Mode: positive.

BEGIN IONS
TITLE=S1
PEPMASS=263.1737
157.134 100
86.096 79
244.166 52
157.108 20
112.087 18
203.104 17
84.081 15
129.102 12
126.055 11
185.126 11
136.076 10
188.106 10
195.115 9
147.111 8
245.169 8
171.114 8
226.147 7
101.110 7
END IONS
Precursor loses C6H6 to 185.126. Small ions: 157.134 C8H17N2O+, 86.096 C5H12N+, 84.081 C5H10N+. Commonly read as 86.096 (leucine or isoleucine immonium), though other structures fit. It comes off at 0.6 min.

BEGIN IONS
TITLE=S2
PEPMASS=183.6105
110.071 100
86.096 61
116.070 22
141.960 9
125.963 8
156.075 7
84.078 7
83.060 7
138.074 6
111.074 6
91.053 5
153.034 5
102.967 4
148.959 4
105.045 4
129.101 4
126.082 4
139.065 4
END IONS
Unknown. It comes off at 0.6 min.

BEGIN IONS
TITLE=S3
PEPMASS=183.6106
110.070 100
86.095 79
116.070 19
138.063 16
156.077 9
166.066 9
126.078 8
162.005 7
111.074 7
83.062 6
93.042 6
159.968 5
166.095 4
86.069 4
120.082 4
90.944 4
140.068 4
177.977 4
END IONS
Unknown. It comes off at 0.6 min.

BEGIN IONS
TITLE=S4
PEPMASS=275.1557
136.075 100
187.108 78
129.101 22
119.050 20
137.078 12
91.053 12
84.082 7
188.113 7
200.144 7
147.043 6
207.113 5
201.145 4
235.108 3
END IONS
Small ions: 91.053 C7H7+, 84.082 C5H10N+. It comes off at 0.6 min.

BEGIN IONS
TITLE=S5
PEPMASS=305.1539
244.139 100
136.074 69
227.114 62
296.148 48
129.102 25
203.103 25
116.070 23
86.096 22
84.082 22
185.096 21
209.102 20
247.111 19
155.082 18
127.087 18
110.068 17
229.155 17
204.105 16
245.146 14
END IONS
Small ions: 127.087 C6H11N2O+, 116.070 C5H10NO2+, 86.096 C5H12N+. Commonly read as 86.096 (leucine or isoleucine immonium), though other structures fit. Ranked ion formulas (unconfirmed): C13H25N2O4S+ 0.22. It comes off at 0.6 min.

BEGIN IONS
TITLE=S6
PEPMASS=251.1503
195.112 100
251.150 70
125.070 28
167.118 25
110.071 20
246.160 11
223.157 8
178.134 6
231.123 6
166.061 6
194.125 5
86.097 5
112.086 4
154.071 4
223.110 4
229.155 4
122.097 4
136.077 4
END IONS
Likely formula C12H18N4O2 ([M+H]+, ion C12H19N4O2+). This scan alone may not settle the call. Confidence 0.77. It comes off at 0.6 min.
Peak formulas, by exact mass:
86.097 = C5H12N+
110.071 = C5H8N3+
112.086 = C5H10N3+
125.070 = C6H9N2O+
166.061 = C7H8N3O2+
167.118 = C9H15N2O+
178.134 = C10H16N3+
195.112 = C10H15N2O2+
251.150 = C12H19N4O2+ (precursor)
Candidates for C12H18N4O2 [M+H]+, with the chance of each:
Cyclo(histidyl-leucyl), CC(C)CC1NC(=O)C(Cc2cnc[nH]2)NC1=O: 0.25
CCC(C)C1NC(=O)C(Cc2cnc[nH]2)NC1=O (in silico): 0.03
other: 0.72

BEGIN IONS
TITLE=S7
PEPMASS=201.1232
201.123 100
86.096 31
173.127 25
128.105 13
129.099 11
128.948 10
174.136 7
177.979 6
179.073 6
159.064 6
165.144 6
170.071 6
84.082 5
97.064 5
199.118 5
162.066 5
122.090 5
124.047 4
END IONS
Likely formula C9H16N2O3 ([M+H]+, ion C9H17N2O3+). It comes off at 0.7 min.

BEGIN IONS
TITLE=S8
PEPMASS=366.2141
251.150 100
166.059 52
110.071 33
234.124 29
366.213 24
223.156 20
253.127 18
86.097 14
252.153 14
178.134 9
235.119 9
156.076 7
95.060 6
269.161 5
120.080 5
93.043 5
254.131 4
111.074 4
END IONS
Tentatively CC(C)CC(N)C(=O)NC(Cc1cnc[nH]1)C(=O)N1CCCC1C(=O)O or a related isomer (C17H27N5O4, [M+H]+). Confidence 0.52. It comes off at 0.6 min.
Peak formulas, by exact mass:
86.097 = C5H12N+
95.060 = C5H7N2+
110.071 = C5H8N3+
120.080 = C8H10N+
156.076 = C6H10N3O2+
166.059 = C7H8N3O2+
178.134 = C10H16N3+
223.156 = C11H19N4O+
234.124 = C12H16N3O2+
235.119 = C11H15N4O2+
251.150 = C12H19N4O2+
253.127 = C11H17N4O3+
366.213 = C17H28N5O4+ (precursor)
Candidates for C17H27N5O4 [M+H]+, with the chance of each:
CC(C)CC(N)C(=O)NC(Cc1cnc[nH]1)C(=O)N1CCCC1C(=O)O: 0.39
CCC(C)C(N)C(=O)NC(Cc1cnc[nH]1)C(=O)N1CCCC1C(=O)O: 0.17
other: 0.44

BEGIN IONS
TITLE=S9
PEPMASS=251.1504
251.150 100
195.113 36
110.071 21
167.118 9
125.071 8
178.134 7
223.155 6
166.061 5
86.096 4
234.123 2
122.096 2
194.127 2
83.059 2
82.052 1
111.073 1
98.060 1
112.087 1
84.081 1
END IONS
Likely formula C12H18N4O2 ([M+H]+, ion C12H19N4O2+). Likely class: Carboxylic acids and derivatives. Confidence 0.85. It comes off at 0.5 min.
Peak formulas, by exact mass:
83.059 = C4H7N2+
86.096 = C5H12N+
110.071 = C5H8N3+
122.096 = C8H12N+
125.071 = C6H9N2O+
166.061 = C7H8N3O2+
167.118 = C9H15N2O+
178.134 = C10H16N3+
194.127 = C10H16N3O+
195.113 = C10H15N2O2+
223.155 = C11H19N4O+
234.123 = C12H16N3O2+
251.150 = C12H19N4O2+ (precursor)
Candidates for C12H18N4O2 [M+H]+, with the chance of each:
Cyclo(histidyl-leucyl), CC(C)CC1NC(=O)C(Cc2cnc[nH]2)NC1=O: 0.37
other: 0.63

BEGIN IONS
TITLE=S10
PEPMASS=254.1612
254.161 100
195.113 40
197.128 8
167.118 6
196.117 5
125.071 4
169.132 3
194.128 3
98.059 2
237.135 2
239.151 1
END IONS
Tentatively Verpacamide A, NC(N)=NCCCC1NC(=O)C2CCCN2C1=O or a related isomer (C11H19N5O2, [M+H]+). Confidence 0.57. It comes off at 0.6 min.
Peak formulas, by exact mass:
98.059 = C5H8NO+
125.071 = C6H9N2O+
167.118 = C9H15N2O+
169.132 = C9H17N2O+
194.128 = C10H16N3O+
195.113 = C10H15N2O2+
197.128 = C10H17N2O2+
237.135 = C11H17N4O2+
254.161 = C11H20N5O2+ (precursor)
Candidates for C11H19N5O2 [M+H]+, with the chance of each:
Verpacamide A, NC(N)=NCCCC1NC(=O)C2CCCN2C1=O: 0.57
other: 0.43

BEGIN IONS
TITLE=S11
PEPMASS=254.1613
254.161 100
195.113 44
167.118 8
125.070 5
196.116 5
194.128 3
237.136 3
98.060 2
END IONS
Tentatively Verpacamide A, NC(N)=NCCCC1NC(=O)C2CCCN2C1=O or a related isomer (C11H19N5O2, [M+H]+). Likely class: Carboxylic acids and derivatives. Confidence 0.59. It comes off at 0.6 min.
Peak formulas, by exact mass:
98.060 = C5H8NO+
125.070 = C6H9N2O+
167.118 = C9H15N2O+
194.128 = C10H16N3O+
195.113 = C10H15N2O2+
237.136 = C11H17N4O2+
254.161 = C11H20N5O2+ (precursor)
Candidates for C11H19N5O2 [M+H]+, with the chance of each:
Verpacamide A, NC(N)=NCCCC1NC(=O)C2CCCN2C1=O: 0.59
other: 0.41

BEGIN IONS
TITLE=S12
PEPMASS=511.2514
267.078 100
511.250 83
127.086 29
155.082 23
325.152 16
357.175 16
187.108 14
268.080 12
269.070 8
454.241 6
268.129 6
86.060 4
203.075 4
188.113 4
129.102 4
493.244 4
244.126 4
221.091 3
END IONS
Likely CC(NC(=O)C1CCCN1C(=O)CNC(=O)C1CC(O)CN1C(=O)C1CCCN1C(=O)CN)C(=O)O or a close isomer (C22H34N6O8, [M+H]+). Confidence 0.72. It comes off at 0.7 min.
Peak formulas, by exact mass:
86.060 = C4H8NO+
127.086 = C6H11N2O+
155.082 = C7H11N2O2+
187.108 = C8H15N2O3+
268.129 = C12H18N3O4+
357.175 = C15H25N4O6+
511.250 = C22H35N6O8+ (precursor)
Candidates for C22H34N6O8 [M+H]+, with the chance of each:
CC(NC(=O)C1CCCN1C(=O)CNC(=O)C1CC(O)CN1C(=O)C1CCCN1C(=O)CN)C(=O)O: 0.72
other: 0.28

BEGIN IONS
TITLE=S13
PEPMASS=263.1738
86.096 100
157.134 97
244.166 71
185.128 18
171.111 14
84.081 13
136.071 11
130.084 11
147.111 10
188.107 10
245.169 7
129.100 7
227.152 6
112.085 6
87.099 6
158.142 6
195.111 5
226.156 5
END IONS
Small ions: 157.134 C8H17N2O+, 86.096 C5H12N+, 84.081 C5H10N+. Commonly read as 86.096 (leucine or isoleucine immonium), though other structures fit. It comes off at 0.6 min.

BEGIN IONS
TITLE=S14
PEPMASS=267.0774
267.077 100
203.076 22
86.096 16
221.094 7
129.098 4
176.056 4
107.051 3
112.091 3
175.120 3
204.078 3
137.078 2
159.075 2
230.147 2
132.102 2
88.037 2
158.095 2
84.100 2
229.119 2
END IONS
Small ions: 132.102 C6H14NO2+, 86.096 C5H12N+. Commonly read as 86.096 (leucine or isoleucine immonium), though other structures fit. It comes off at 0.7 min.

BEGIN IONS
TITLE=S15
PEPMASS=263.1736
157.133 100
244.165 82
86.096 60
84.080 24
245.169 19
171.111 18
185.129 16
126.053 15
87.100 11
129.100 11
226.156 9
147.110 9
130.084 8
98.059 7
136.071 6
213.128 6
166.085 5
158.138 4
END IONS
Small ions: 86.096 C5H12N+, 84.080 C5H10N+. Commonly read as 86.096 (leucine or isoleucine immonium), 84.080 (lysine or pipecolate immonium), though other structures fit. It comes off at 0.6 min.

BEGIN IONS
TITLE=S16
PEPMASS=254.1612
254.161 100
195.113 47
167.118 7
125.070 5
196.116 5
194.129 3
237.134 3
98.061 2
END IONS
Tentatively Verpacamide A, NC(N)=NCCCC1NC(=O)C2CCCN2C1=O or a related isomer (C11H19N5O2, [M+H]+). Likely class: Carboxylic acids and derivatives. Confidence 0.59. It comes off at 0.5 min.
Peak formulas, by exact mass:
125.070 = C6H9N2O+
167.118 = C9H15N2O+
194.129 = C10H16N3O+
195.113 = C10H15N2O2+
237.134 = C11H17N4O2+
254.161 = C11H20N5O2+ (precursor)
Candidates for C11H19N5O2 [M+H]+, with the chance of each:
Verpacamide A, NC(N)=NCCCC1NC(=O)C2CCCN2C1=O: 0.59
other: 0.41

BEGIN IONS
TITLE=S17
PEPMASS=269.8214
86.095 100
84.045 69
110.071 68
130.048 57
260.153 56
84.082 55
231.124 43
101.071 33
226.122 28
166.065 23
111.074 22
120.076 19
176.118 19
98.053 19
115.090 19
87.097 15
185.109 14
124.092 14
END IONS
No annotation. It comes off at 0.7 min.

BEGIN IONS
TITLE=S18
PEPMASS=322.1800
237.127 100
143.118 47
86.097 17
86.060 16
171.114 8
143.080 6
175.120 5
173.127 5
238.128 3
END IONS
Small ions: 143.118 C7H15N2O+, 86.097 C5H12N+, 86.060 C4H8NO+. Commonly read as 86.097 (leucine or isoleucine immonium), though other structures fit. Ranked ion formulas (unconfirmed): C13H28N3O4S+ 0.14. It comes off at 0.7 min.

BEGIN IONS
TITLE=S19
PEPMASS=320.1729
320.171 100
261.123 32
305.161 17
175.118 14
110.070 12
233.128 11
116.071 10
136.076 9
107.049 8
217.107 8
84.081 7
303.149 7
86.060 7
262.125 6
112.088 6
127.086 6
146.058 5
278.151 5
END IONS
Small ions: 136.076 C8H10NO+, 116.071 C5H10NO2+, 86.060 C4H8NO+, 84.081 C5H10N+. Commonly read as 136.076 (tyrosine immonium), 84.081 (lysine or pipecolate immonium), though other structures fit. It comes off at 0.5 min.

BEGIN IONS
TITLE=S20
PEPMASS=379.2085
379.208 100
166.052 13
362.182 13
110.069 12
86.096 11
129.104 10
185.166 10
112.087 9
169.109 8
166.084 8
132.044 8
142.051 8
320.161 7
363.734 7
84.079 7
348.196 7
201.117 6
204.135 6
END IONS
Likely formula C17H26N6O4 ([M+H]+, ion C17H27N6O4+). This scan alone may not settle the call. Confidence 0.74. It comes off at 0.7 min.
Peak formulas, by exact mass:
86.096 = C5H12N+
112.087 = C5H10N3+
132.044 = C8H6NO+
142.051 = C9H6N2+•
166.052 = C11H6N2+•
166.084 = C7H10N4O+•
169.109 = C7H13N4O+
185.166 = C10H21N2O+
204.135 = C8H18N3O3+
320.161 = C16H22N3O4+
362.182 = C17H24N5O4+
379.208 = C17H27N6O4+ (precursor)
Candidates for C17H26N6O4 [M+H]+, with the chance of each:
Gly-Arg-Phe, NCC(=O)NC(CCCN=C(N)N)C(=O)NC(Cc1ccccc1)C(=O)O: 0.15
Arg-Gly-Phe, NC(N)=NCCCC(N)C(=O)NCC(=O)NC(Cc1ccccc1)C(=O)O: 0.15
Phe-Gly-Arg, NC(N)=NCCCC(NC(=O)CNC(=O)C(N)Cc1ccccc1)C(=O)O: 0.08
Phe-Arg-Gly, NC(N)=NCCCC(NC(=O)C(N)Cc1ccccc1)C(=O)NCC(=O)O: 0.08
Gly-Phe-Arg, NCC(=O)NC(Cc1ccccc1)C(=O)NC(CCCN=C(N)N)C(=O)O: 0.06
other: 0.48

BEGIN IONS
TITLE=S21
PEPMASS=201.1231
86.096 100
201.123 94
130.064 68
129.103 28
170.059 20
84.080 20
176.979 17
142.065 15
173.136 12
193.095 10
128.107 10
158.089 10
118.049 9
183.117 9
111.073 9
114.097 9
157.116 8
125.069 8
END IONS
Likely formula C9H16N2O3 ([M+H]+, ion C9H17N2O3+). Confidence 0.79. It comes off at 0.8 min.
Peak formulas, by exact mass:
84.080 = C5H10N+
86.096 = C5H12N+
118.049 = C4H8NO3+
128.107 = C7H14NO+
129.103 = C6H13N2O+
130.064 = C9H8N+
201.123 = C9H17N2O3+ (precursor)
Candidates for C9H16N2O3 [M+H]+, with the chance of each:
CC(C)CC1N=C(O)C(CO)N=C1O: 0.21
other: 0.79

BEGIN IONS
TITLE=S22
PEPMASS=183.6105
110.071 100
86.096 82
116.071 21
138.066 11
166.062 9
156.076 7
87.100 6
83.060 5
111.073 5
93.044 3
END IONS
Unknown. It comes off at 0.6 min.

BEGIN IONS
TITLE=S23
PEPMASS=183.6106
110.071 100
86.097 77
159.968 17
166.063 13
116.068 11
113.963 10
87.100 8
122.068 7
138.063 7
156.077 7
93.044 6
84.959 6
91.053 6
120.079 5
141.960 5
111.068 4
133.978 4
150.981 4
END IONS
Not annotated. It comes off at 0.6 min.

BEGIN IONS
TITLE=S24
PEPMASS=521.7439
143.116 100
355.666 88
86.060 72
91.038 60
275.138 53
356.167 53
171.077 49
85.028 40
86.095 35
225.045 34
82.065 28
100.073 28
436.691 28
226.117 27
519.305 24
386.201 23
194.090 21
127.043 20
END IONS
Small ions: 91.038 C3H7O3+, 86.095 C5H12N+, 86.060 C4H8NO+, 85.028 C4H5O2+, 82.065 C5H8N+. Commonly read as 86.095 (leucine or isoleucine immonium), though other structures fit. It comes off at 0.7 min.

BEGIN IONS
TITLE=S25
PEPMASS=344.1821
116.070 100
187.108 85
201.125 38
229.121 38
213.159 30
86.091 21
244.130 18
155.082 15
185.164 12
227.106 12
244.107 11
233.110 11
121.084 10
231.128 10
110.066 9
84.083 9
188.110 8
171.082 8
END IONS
Best ion formula, uncertain: C15H26N3O6+. This scan alone may not settle the call. Confidence 0.79. It comes off at 0.7 min.
Peak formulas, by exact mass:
116.070 = C5H10NO2+
155.082 = C7H11N2O2+
185.164 = C10H21N2O+
187.108 = C8H15N2O3+
201.125 = C12H15N3+•
213.159 = C11H21N2O2+
227.106 = C13H13N3O+•
229.121 = C13H15N3O+•
244.107 = C13H14N3O2+
Candidates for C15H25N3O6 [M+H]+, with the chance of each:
Pro-Glu-Val, CC(C)C(NC(=O)C(CCC(=O)O)NC(=O)C1CCCN1)C(=O)O: 0.12
other: 0.88

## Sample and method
Source given for the study: Homo sapiens
Instrument: maXis
Strain: Propionibacterium acnes HL036PA3
Material: culture supernatant
Medium: brain heart infusion broth
Method: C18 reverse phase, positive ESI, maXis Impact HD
Setting: anaerobic
Extract: SPE, 100% methanol elution
Title: HMP cultures full set
Keywords: bacteria, cultures, gut
